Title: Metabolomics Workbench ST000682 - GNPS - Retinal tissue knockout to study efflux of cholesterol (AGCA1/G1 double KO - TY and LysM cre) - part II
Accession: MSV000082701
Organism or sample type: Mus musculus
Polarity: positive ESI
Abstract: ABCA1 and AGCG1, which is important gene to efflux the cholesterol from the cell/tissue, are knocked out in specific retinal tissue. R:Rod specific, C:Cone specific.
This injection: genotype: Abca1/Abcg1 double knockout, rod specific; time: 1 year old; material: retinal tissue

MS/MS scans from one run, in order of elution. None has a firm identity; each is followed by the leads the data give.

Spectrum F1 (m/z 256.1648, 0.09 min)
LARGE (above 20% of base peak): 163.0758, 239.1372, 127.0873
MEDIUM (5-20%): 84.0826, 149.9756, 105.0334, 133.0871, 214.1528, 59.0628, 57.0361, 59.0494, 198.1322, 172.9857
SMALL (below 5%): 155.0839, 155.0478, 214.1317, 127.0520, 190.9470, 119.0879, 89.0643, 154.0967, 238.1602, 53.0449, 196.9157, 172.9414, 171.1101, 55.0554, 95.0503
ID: Losses from the precursor: NH3 to 239.1372. Small ions: 127.0873 C6H11N2O+, 59.0494 C3H7O+. No formula scored well. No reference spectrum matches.

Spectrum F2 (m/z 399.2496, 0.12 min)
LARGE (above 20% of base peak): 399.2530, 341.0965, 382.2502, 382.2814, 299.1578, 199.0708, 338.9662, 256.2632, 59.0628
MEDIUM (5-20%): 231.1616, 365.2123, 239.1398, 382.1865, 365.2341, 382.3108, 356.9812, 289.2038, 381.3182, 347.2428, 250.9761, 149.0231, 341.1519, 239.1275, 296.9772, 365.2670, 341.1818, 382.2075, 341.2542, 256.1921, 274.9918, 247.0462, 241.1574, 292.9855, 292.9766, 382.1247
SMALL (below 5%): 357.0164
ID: Best ion formula, uncertain: C18H40O7P+. This scan alone may not settle the call. Much of the strong signal is not assigned to this ion.

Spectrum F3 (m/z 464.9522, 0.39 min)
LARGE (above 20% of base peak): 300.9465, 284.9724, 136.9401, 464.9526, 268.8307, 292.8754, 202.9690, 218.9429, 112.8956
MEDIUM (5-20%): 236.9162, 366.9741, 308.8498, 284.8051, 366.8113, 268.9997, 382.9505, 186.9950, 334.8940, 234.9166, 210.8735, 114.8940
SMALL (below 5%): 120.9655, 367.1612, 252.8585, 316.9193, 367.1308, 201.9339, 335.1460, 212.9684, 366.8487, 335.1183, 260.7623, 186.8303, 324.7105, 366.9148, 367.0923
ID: Reads as inorganic or metal-containing ion.

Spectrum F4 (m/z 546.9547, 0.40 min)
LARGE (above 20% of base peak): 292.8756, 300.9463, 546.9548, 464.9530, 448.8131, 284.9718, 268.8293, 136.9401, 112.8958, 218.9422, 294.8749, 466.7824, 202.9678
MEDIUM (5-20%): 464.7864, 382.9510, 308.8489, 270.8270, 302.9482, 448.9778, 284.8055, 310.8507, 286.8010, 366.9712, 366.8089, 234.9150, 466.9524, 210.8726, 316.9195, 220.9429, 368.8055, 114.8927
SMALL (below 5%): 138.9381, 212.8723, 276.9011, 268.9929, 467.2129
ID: Reads as inorganic or metal-containing ion.

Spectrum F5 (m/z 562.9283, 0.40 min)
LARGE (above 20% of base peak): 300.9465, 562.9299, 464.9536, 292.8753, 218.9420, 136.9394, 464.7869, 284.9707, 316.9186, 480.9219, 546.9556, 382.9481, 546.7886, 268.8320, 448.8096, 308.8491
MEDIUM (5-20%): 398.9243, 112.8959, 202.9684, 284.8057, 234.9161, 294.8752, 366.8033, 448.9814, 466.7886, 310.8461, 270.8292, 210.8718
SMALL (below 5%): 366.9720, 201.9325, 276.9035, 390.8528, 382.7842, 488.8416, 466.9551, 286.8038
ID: Reads as inorganic or metal-containing ion.

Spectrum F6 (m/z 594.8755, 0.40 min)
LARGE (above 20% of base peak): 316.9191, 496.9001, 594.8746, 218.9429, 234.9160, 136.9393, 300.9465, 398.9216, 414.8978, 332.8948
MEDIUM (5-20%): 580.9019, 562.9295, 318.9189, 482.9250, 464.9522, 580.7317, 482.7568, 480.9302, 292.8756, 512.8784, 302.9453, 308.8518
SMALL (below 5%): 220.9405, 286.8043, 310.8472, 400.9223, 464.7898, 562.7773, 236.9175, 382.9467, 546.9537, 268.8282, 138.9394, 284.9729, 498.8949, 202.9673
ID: Reads as inorganic or metal-containing ion.

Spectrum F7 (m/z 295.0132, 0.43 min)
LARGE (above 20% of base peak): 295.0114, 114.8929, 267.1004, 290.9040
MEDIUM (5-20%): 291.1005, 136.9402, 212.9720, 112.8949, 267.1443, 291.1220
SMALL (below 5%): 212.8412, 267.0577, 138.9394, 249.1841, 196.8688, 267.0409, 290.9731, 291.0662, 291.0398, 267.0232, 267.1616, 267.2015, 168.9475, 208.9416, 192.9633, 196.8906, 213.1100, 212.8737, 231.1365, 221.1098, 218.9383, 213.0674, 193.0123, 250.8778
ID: Reads as inorganic or metal-containing ion. This scan alone may not settle the call.

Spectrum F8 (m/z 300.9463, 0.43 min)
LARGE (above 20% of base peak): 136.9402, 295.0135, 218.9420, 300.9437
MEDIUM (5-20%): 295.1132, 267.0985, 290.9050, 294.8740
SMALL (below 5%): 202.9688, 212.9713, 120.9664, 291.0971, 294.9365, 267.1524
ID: Reads as inorganic or metal-containing ion.

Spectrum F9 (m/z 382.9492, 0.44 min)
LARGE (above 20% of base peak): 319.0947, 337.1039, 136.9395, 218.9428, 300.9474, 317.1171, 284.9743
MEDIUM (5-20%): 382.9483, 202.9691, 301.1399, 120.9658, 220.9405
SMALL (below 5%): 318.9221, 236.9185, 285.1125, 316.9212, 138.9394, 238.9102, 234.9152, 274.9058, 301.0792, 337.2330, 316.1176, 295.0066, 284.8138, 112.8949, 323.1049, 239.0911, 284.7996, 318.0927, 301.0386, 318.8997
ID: Reads as inorganic or metal-containing ion. This scan alone may not settle the call.

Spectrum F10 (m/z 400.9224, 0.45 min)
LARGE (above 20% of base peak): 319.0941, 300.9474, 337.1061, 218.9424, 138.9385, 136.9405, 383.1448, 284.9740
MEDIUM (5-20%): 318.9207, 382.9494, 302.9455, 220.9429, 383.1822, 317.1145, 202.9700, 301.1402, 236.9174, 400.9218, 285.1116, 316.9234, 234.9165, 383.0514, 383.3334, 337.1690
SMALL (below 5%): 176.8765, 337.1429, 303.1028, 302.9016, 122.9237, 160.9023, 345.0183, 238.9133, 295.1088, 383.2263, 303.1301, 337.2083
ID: Reads as inorganic or metal-containing ion. This scan alone may not settle the call.

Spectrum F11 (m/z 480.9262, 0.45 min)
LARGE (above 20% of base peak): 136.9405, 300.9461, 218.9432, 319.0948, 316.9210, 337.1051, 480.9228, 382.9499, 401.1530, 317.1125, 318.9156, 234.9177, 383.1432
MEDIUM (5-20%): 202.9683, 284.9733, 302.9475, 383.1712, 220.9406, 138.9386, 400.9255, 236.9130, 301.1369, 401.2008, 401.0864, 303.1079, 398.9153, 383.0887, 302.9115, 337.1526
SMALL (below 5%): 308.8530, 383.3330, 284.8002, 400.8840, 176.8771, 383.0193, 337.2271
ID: Reads as inorganic or metal-containing ion.

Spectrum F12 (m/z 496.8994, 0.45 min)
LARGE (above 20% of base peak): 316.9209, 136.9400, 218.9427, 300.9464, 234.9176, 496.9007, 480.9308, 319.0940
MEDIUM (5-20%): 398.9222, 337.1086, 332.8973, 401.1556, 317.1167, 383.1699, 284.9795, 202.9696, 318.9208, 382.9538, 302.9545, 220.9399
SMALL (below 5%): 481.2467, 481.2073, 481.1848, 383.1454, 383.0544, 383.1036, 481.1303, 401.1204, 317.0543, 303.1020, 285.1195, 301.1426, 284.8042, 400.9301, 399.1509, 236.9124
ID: Reads as inorganic or metal-containing ion.

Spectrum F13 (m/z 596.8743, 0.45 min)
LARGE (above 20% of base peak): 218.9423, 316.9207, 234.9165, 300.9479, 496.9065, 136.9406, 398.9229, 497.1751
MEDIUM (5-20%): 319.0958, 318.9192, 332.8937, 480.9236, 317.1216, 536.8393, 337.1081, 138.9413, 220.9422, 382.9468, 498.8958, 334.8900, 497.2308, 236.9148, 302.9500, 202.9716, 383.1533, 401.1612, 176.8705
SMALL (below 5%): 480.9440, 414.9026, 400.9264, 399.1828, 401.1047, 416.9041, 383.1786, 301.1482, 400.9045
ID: Reads as inorganic or metal-containing ion.

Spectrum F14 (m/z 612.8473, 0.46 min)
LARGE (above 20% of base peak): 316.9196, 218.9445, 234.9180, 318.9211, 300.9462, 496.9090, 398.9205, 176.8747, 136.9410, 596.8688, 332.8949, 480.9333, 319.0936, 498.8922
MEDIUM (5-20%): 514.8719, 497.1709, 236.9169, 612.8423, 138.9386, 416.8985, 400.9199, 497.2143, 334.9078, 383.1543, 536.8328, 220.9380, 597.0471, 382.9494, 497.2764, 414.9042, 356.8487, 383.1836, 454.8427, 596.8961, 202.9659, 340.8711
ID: Reads as inorganic or metal-containing ion. This scan alone may not settle the call.

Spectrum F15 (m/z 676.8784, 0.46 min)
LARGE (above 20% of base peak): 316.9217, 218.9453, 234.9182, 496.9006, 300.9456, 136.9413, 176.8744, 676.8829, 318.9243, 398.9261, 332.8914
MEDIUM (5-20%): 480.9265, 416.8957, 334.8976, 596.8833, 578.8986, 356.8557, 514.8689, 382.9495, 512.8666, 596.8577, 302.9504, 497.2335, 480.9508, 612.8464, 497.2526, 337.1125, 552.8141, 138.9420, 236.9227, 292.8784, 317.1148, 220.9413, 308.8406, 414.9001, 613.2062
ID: Reads as inorganic or metal-containing ion. This scan alone may not settle the call.

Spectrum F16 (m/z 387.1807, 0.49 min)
LARGE (above 20% of base peak): 387.1785 [precursor], 105.0705 [C8H9+], 343.1159 [C19H19O6+], 339.1183
MEDIUM (5-20%): 315.0855 [C17H15O6+], 121.0658 [C8H9O+], 339.1574 [C21H23O4+], 261.1078, 343.1611, 297.1185, 277.0826, 315.1479, 147.0658 [C6H11O4+]
SMALL (below 5%): 267.1213 [C14H19O5+], 297.1454, 119.0486 [C8H7O+], 369.1760, 339.2342, 129.0548 [C6H9O3+], 343.1808, 285.1099, 315.1266, 212.0455, 302.1464, 315.1068, 283.0923, 136.9375, 245.1159, 283.1338, 265.1150, 243.0945, 281.1031, 213.0493, 297.1709, 285.1351, 69.0366
ID: Ion C22H27O6+, likely [M+H]+ of C22H26O6; structure open.
Candidates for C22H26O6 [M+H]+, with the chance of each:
- 0.39 Cc1ccc(C2OC3COC(c4ccc(C)cc4)OC3C(C(O)CO)O2)cc1
- 0.05 Cc1ccccc1C1OC2COC(c3ccccc3C)OC2C(C(O)CO)O1
- 0.05 Cc1cccc(C2OC3COC(c4cccc(C)c4)OC3C(C(O)CO)O2)c1
- 0.04 Cc1ccc(C2OC3COC(c4ccccc4C)OC3C(C(O)CO)O2)cc1
- 0.47 not listed
